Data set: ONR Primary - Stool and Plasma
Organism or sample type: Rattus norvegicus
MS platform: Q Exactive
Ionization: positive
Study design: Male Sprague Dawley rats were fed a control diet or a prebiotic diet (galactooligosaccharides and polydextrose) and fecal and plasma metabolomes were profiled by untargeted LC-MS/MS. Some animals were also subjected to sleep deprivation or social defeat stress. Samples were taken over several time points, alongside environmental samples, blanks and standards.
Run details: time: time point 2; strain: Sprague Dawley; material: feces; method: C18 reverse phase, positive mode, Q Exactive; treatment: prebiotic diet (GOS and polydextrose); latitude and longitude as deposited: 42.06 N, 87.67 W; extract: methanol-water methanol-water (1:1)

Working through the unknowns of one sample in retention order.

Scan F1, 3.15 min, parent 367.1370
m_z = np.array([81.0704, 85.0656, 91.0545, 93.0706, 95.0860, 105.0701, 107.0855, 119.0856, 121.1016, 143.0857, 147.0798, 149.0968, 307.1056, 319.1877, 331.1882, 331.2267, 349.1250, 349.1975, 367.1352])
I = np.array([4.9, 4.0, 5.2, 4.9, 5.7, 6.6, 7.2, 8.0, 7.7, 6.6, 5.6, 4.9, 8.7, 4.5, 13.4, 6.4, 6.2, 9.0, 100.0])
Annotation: Ion formula probably C16H24NaO8+. This scan alone may not settle the call.
Annotated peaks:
- m/z 81.0704 C6H9+
- m/z 85.0656 C5H9O+
- m/z 91.0545 C7H7+
- m/z 93.0706 C7H9+
- m/z 95.0860 C7H11+
- m/z 105.0701 C8H9+
- m/z 107.0855 C8H11+
- m/z 119.0856 C9H11+
- m/z 121.1016 C9H13+
- m/z 143.0857 C11H11+
- m/z 147.0798 C10H11O+
- m/z 149.0968 C10H13O+
- m/z 349.1250 C16H22NaO7+
- m/z 367.1352 precursor

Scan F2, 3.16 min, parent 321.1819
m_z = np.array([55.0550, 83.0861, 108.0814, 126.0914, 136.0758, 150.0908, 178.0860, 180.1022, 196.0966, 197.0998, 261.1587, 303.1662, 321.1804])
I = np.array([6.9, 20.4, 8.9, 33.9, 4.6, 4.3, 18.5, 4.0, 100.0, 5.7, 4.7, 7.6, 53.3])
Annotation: Ion formula probably C17H25N2O4+.
Annotated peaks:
- m/z 55.0550 C4H7+
- m/z 83.0861 C6H11+
- m/z 108.0814 C7H10N+
- m/z 126.0914 C7H12NO+
- m/z 136.0758 C8H10NO+
- m/z 150.0908 C9H12NO+
- m/z 178.0860 C10H12NO2+
- m/z 196.0966 C10H14NO3+
- m/z 321.1804 precursor

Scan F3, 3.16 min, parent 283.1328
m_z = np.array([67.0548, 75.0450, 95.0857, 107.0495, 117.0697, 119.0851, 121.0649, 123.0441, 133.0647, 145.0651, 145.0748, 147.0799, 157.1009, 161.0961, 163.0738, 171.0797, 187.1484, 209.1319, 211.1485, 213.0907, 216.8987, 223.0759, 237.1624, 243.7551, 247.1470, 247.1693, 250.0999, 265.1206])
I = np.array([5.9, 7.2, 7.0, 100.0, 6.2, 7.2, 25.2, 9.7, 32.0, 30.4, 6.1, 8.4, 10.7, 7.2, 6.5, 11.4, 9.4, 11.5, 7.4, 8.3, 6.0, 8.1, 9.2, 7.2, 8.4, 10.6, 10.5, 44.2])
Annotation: C18H19O3+; most likely C18H18O3 as [M+H]+. No structure assigned.
Structure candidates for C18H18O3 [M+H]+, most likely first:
- Oc1ccc(C2Cc3ccc(O)cc3C3COCC23)cc1 (0.06)
- Oc1ccc(C2Oc3ccc(O)cc3C3CCCC32)cc1 (0.05)
- none of these (0.89)
Annotated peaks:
- m/z 67.0548 C5H7+
- m/z 75.0450 C3H7O2+
- m/z 95.0857 C7H11+
- m/z 107.0495 C7H7O+
- m/z 117.0697 C9H9+
- m/z 119.0851 C9H11+
- m/z 121.0649 C8H9O+
- m/z 123.0441 C7H7O2+
- m/z 133.0647 C9H9O+
- m/z 145.0651 C10H9O+
- m/z 147.0799 C10H11O+
- m/z 157.1009 C12H13+
- m/z 161.0961 C11H13O+
- m/z 171.0797 C12H11O+
- m/z 209.1319 C16H17+
- m/z 211.1485 C16H19+
- m/z 213.0907 C14H13O2+
- m/z 223.0759 C15H11O2+
- m/z 250.0999 C17H14O2+•

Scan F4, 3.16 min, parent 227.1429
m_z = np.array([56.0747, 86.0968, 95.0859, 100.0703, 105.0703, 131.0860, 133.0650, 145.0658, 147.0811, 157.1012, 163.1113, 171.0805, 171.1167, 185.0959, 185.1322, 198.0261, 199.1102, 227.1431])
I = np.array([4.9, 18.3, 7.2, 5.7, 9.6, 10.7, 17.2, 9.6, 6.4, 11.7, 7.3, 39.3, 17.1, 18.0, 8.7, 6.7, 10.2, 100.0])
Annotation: Mass differences fit C2H2O to 185.1322, C3H6 to 185.0959, C4H8 to 171.0805. Small ions: 171.1167 C13H15+, 157.1012 C12H13+, 131.0860 C10H11+, 105.0703 C8H9+, 95.0859 C7H11+.

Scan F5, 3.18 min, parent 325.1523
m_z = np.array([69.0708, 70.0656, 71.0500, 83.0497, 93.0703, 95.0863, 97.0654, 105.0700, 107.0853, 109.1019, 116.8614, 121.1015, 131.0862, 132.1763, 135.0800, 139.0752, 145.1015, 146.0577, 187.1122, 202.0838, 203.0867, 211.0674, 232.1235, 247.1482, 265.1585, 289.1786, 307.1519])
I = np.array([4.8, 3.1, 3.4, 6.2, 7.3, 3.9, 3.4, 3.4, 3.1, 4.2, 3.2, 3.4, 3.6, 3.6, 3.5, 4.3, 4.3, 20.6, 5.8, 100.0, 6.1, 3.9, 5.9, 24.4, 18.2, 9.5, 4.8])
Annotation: Ion formula probably C17H22N2NaO3+. This scan alone may not settle the call.
Annotated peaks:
- m/z 69.0708 C5H9+
- m/z 83.0497 C5H7O+
- m/z 93.0703 C7H9+
- m/z 109.1019 C8H13+
- m/z 139.0752 C8H11O2+
- m/z 145.1015 C11H13+
- m/z 146.0577 C7H9NNaO+
- m/z 187.1122 C13H15O+
- m/z 202.0838 C10H13NNaO2+

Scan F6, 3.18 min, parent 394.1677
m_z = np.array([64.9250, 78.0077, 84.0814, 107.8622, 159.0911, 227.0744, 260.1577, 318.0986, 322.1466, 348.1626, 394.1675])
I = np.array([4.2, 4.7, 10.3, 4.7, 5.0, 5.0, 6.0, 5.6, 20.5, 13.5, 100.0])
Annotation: Mass differences fit CH2O2 to 348.1626. Small ions: 159.0911 C10H11N2+, 84.0814 C5H10N+. Often a marker: 159.0911 (tryptophan immonium), 84.0814 (lysine or pipecolate immonium); isomers are possible.

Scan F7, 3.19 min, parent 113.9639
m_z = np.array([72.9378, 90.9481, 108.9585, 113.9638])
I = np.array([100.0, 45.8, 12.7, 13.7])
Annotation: Likely iron adduct ion: FeC2H4NO+.

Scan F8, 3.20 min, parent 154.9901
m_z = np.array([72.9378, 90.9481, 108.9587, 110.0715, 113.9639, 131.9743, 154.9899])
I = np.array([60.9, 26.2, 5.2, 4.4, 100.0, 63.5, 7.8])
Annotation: Likely inorganic or metal-containing ion.

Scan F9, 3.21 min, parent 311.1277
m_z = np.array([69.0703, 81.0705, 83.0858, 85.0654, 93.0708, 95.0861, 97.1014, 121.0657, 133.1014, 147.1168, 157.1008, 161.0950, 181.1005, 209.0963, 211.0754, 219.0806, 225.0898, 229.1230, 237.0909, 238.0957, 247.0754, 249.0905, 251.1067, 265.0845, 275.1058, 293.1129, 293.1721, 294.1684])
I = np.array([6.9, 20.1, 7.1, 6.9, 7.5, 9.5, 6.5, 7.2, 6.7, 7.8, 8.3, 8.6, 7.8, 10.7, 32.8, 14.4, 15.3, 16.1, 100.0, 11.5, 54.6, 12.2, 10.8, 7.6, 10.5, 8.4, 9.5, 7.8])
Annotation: C19H19O4+; most likely C19H18O4 as [M+H]+. No structure assigned.
Structure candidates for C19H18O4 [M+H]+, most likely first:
- O=C1C=CCCc2ccc(O)c(c2)-c2cc(ccc2O)CC1O (0.17)
- O=C1Cc2ccc(O)c(c2)-c2cc(ccc2O)CCCC2OC12 (0.14)
- O=C1C=CC(O)Cc2ccc(O)c(c2)-c2cc(ccc2O)CC1 (0.12)
- O=C1CCc2ccc(O)c(c2)-c2cc(ccc2O)CCC2OC12 (0.10)
- none of these (0.47)
Annotated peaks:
- m/z 69.0703 C5H9+
- m/z 81.0705 C6H9+
- m/z 83.0858 C6H11+
- m/z 85.0654 C5H9O+
- m/z 93.0708 C7H9+
- m/z 95.0861 C7H11+
- m/z 97.1014 C7H13+
- m/z 121.0657 C8H9O+
- m/z 133.1014 C10H13+
- m/z 147.1168 C11H15+
- m/z 157.1008 C12H13+
- m/z 181.1005 C14H13+
- m/z 209.0963 C15H13O+
- m/z 211.0754 C14H11O2+
- m/z 219.0806 C16H11O+
- m/z 229.1230 C15H17O2+
- m/z 237.0909 C16H13O2+
- m/z 247.0754 C17H11O2+
- m/z 249.0905 C17H13O2+
- m/z 251.1067 C17H15O2+
- m/z 275.1058 C19H15O2+

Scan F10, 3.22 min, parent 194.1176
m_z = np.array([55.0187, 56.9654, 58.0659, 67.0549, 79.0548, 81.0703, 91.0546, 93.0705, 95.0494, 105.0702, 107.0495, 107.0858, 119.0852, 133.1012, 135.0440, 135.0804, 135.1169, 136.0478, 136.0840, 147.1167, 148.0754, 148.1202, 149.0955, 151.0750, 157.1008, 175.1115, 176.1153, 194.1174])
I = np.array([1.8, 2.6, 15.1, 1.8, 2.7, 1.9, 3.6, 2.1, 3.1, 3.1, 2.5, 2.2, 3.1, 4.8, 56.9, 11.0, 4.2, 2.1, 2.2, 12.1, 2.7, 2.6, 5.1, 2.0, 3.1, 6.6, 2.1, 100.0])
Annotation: Composition C11H16NO2+; not identified further. This scan alone may not settle the call.
Structure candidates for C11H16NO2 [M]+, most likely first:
- (4-carboxyphenyl)methyl-trimethylazanium, C[N+](C)(C)Cc1ccc(C(=O)O)cc1 (0.17)
- none of these (0.83)
Annotated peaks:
- m/z 58.0659 C3H8N+
- m/z 79.0548 C6H7+
- m/z 91.0546 C7H7+
- m/z 95.0494 C6H7O+
- m/z 105.0702 C8H9+
- m/z 107.0495 C7H7O+
- m/z 119.0852 C9H11+
- m/z 133.1012 C10H13+
- m/z 135.0440 C8H7O2+
- m/z 135.0804 C9H11O+
- m/z 135.1169 C10H15+
- m/z 148.0754 C9H10NO+
- m/z 149.0955 C10H13O+
- m/z 194.1174 precursor

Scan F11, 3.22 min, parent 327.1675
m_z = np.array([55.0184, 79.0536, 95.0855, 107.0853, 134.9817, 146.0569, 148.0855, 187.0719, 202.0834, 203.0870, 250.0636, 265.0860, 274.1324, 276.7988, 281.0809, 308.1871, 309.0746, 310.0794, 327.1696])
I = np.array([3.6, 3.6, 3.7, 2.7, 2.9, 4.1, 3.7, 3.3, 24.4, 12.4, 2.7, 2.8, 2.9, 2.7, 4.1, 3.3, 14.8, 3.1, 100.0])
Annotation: Small ions: 107.0853 C8H11+, 95.0855 C7H11+, 55.0184 C3H3O+.

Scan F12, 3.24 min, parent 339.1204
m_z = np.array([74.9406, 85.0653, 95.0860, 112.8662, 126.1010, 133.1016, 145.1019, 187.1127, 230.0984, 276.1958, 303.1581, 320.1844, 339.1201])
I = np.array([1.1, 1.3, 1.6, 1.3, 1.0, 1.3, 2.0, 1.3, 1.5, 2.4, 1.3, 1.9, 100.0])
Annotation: Composition C18H20NaO5+; not identified further. Another ion of the same compound would help confirm this.

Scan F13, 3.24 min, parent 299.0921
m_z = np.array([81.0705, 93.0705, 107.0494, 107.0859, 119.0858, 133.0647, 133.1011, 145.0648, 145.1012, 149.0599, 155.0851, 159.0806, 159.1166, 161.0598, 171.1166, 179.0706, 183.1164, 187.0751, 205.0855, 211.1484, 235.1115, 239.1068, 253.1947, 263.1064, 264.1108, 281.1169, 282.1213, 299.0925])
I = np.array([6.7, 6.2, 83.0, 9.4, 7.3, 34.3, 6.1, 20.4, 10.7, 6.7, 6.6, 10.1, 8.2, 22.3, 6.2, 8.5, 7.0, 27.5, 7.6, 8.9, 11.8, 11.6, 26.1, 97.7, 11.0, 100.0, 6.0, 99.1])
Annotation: Likely calcium adduct ion: CaC14H20O3Na+.

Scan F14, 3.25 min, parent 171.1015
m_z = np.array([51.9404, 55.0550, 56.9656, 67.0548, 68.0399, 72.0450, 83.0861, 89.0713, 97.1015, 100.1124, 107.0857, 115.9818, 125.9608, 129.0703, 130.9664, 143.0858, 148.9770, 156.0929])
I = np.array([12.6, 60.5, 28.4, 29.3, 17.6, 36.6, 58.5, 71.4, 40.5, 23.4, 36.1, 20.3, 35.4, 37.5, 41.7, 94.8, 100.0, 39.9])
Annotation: Composition C9H15O3+; not identified further. This scan alone may not settle the call.

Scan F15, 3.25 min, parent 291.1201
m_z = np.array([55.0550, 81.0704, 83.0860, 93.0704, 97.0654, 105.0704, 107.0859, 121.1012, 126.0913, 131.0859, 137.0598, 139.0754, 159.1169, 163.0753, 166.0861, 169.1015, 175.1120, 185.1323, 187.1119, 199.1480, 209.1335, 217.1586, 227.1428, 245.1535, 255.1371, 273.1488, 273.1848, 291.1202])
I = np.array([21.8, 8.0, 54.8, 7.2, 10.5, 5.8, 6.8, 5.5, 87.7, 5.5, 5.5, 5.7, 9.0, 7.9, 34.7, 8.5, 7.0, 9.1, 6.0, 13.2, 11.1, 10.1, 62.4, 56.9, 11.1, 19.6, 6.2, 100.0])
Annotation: Ion formula probably C14H20NaO5+. This scan alone may not settle the call.
